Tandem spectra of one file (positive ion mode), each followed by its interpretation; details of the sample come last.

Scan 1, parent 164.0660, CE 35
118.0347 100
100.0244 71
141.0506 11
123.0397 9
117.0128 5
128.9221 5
Probably not a sample metabolite as such: magnesium adduct ion, MgC6H10N3O+. Confidence 0.56. Retention 20.5 min.

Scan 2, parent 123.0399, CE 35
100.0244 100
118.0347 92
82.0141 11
Probably not a sample metabolite as such: magnesium adduct ion, MgC4H7N2O+. Confidence 0.90. Retention 20.5 min.

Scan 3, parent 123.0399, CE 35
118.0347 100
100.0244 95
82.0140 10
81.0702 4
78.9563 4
Probably not a sample metabolite as such: magnesium adduct ion, MgC4H7N2O+. Confidence 0.90. Retention 20.1 min.

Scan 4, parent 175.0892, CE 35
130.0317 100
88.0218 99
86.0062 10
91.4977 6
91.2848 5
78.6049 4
[M+H]+ of C7H14N2OS; best candidate, uncertain: N,N-dimethylmorpholine-4-carbothioamide, CN(C)C(=S)N1CCOCC1. Confidence 0.59. Retention 20.2 min.
Structure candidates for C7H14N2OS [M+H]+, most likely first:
N,N-dimethylmorpholine-4-carbothioamide, CN(C)C(=S)N1CCOCC1: 59%
not listed: 41%
Peaks:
86.0062 C3H4NS+ (loss of C4H11NO)
88.0218 C3H6NS+ (loss of C4H9NO)
130.0317 C5H8NOS+ (loss of C2H7N)

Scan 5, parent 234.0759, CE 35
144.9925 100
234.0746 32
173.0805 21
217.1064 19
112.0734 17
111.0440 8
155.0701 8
[M+Na]+ of C7H17NO4S; best candidate, uncertain: C[N+](C)(CCO)CCCS(=O)(=O)[O-]. Confidence 0.59. Retention 20.1 min.
Structure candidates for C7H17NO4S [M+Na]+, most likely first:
C[N+](C)(CCO)CCCS(=O)(=O)[O-]: 59%
not listed: 41%
Peaks:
111.0440 C6H7O2+
112.0734 C4H11NNaO+
144.9925 C3H6NaO3S+ (loss of C4H11NO)
234.0746 precursor

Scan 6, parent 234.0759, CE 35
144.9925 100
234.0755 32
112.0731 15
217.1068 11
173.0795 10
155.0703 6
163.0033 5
[M+Na]+ of C7H17NO4S; best candidate, uncertain: C[N+](C)(CCO)CCCS(=O)(=O)[O-]. Confidence 0.59. Retention 20.5 min.
Structure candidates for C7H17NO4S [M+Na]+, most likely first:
C[N+](C)(CCO)CCCS(=O)(=O)[O-]: 59%
not listed: 41%
Peaks:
112.0731 C4H11NNaO+
144.9925 C3H6NaO3S+ (loss of C4H11NO)
163.0033 C3H8NaO4S+ (loss of C4H9N)
234.0755 precursor

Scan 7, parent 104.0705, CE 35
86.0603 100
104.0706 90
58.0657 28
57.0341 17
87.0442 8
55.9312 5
[M+H]+ of C4H9NO2; best candidate, uncertain: 3-aminoisobutanoic acid, CC(CN)C(=O)O. Confidence 0.62. Retention 20.2 min.
Structure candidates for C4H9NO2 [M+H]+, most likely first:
3-aminoisobutanoic acid, CC(CN)C(=O)O: 62%
not listed: 38%
Peaks:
57.0341 C3H5O+ (loss of CH5NO)
58.0657 C3H8N+ (loss of CH2O2)
86.0603 C4H8NO+ (loss of H2O)
87.0442 C4H7O2+ (loss of NH3)
104.0706 precursor

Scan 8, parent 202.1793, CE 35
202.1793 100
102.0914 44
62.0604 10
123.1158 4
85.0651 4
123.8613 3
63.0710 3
[M+H]+ of C11H23NO2, probably 4-Hydroxy-1-(2-hydroxyethyl)-2,2,6,6-tetramethylpiperidine, CC1(C)CC(O)CC(C)(C)N1CCO. Confidence 0.78. Retention 20.1 min.
Structure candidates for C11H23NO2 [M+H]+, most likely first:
4-Hydroxy-1-(2-hydroxyethyl)-2,2,6,6-tetramethylpiperidine, CC1(C)CC(O)CC(C)(C)N1CCO: 78%
1-(2-hydroxyethyl)-2,2,5,6-tetramethylpiperidin-4-ol, CC1C(O)CC(C)(C)N(CCO)C1C: 4%
1-(2-hydroxyethyl)-2,2,5,5-tetramethylpiperidin-4-ol, CC1(C)CN(CCO)C(C)(C)CC1O: 4%
not listed: 14%
Peaks:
62.0604 C2H8NO+
85.0651 C5H9O+
102.0914 C5H12NO+
123.1158 C9H15+ (loss of C2H9NO2)
202.1793 precursor

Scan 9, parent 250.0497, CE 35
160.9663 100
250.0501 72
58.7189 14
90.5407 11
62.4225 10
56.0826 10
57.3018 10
Composition C7H17KNO4S+; not identified further. This ion alone may not settle the call. Confidence 0.96. Retention 20.2 min.
Peaks:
160.9663 C3H6KO3S+ (loss of C4H11NO)
250.0501 precursor

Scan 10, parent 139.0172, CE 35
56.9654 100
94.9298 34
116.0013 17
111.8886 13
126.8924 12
Reads as inorganic or metal-containing ion. Confidence 0.65. Retention 20.0 min.

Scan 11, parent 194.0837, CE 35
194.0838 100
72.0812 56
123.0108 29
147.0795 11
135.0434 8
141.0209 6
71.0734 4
Ion formula probably C7H16NO3S+. Confidence 0.77. Retention 20.1 min.
Peaks:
72.0812 C4H10N+
123.0108 C3H7O3S+ (loss of C4H9N)
194.0838 precursor

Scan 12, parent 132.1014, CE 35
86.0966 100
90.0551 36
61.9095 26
Ion C6H14NO2+, likely [M+H]+ of C6H13NO2; structure open. Likely class: Carboxylic acids and derivatives. Confidence 0.89. The spectrum may be mixed. Retention 20.2 min.
Structure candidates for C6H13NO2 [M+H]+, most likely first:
2-(propan-2-ylamino)propanoic acid, CC(C)NC(C)C(=O)O: 6%
Leucine, CC(C)CC(N)C(=O)O: 5%
2-(propylamino)propanoic acid, CCCNC(C)C(=O)O: 4%
not listed: 85%
Peaks:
86.0966 C5H12N+ (loss of CH2O2)
90.0551 C3H8NO2+ (loss of C3H6)

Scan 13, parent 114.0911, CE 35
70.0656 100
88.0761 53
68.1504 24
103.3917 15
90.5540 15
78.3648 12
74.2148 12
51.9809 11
Composition C6H12NO+; not identified further. Confidence 0.92. Retention 20.3 min.
Structure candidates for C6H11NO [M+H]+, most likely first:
2,4,5-trimethyl-2,5-dihydro-1,3-oxazole, CC1=NC(C)OC1C: 14%
not listed: 86%
Peaks:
70.0656 C4H8N+ (loss of C2H4O)
88.0761 C4H10NO+ (loss of C2H2)

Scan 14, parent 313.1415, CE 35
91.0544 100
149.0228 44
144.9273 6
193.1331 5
Likely Benzyl butyl phthalate, CCCCOC(=O)c1ccccc1C(=O)OCc1ccccc1 or a close isomer (C19H20O4, [M+H]+). Confidence 0.86. Retention 20.4 min.
Structure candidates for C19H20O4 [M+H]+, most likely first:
Benzyl butyl phthalate, CCCCOC(=O)c1ccccc1C(=O)OCc1ccccc1: 86%
not listed: 14%
Peaks:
91.0544 C7H7+
149.0228 C8H5O3+

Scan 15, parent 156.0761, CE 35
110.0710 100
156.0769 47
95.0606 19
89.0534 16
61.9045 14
Ion C6H10N3O2+, likely [M+H]+ of C6H9N3O2; structure open. Confidence 0.77. The spectrum may be mixed. Retention 20.3 min.
Structure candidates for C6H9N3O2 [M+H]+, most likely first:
histidine, NC(Cc1c[nH]cn1)C(=O)O: 38%
2-amino-1,3-diazabicyclo[3.2.0]hept-2-ene-7-carboxylic acid, NC1=NCC2CC(C(=O)O)N12: 7%
Cc1ncc(N)n1CC(=O)O (in silico): 6%
not listed: 49%
Peaks:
95.0606 C5H7N2+ (loss of CH3NO2)
110.0710 C5H8N3+ (loss of CH2O2)
156.0769 precursor

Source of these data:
Species: Mus musculus
Mass spectrometer: Thermo Q Exactive Orbitrap
Treatment: 13C-glucose infusion of dam for 3 hours
Health: normal pregnancy (euglycemic)
Time: embryonic day 15
Material: fetal brain
Genotype: wild type dam
Sample: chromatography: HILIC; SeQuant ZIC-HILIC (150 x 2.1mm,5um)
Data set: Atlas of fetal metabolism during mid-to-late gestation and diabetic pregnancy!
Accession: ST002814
